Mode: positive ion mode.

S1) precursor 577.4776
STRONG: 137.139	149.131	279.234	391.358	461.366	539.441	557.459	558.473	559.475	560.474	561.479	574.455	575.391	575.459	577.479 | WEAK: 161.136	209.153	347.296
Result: Unknown. Retention time: 11.1 min.

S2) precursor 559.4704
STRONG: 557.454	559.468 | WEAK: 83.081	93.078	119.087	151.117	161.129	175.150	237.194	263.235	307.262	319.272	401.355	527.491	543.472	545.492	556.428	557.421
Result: Best ion formula, uncertain: C36H63O4+. A better scan would help confirm this. Retention time: 12.4 min.

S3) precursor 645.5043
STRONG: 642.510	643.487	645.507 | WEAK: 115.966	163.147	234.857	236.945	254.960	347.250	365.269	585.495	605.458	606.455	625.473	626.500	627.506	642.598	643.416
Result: Best ion formula, uncertain: C40H69O6+. A better scan would help confirm this. Retention time: 12.9 min.

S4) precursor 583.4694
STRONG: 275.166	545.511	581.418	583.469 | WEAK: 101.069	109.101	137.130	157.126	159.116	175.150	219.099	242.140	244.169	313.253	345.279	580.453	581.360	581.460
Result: Best ion formula, uncertain: C38H63O4+. A better scan would help confirm this. Retention time: 12.8 min.

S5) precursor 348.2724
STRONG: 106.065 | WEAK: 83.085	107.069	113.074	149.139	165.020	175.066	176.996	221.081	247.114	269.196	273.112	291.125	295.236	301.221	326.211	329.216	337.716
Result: By mass alone: 149.139 C5H17N4O+, 83.085 C6H11+. Retention time: 12.3 min.

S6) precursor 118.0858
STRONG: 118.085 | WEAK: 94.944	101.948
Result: Best ion formula, uncertain: C5H12NO2+. A better scan would help confirm this. Retention time: 12.8 min.

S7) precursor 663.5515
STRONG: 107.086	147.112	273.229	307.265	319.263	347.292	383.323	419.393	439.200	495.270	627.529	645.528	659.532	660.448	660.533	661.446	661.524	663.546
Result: Losses from the precursor: 2 H2O to 627.529. By mass alone: 147.112 C6H15N2O2+, 107.086 C8H11+. Retention time: 12.2 min.

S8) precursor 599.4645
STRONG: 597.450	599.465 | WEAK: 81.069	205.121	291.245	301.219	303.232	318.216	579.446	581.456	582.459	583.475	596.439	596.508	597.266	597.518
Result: Best ion formula, uncertain: C36H64NaO5+. This ion alone may not settle the call. Retention time: 11.2 min.

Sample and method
Organism or sample type: Mus musculus
Acquired on: maXis
Preparation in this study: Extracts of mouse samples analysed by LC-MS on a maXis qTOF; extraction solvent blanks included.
Run details: model: MUP-uPA; genotype: Cd8a knockout
Dataset: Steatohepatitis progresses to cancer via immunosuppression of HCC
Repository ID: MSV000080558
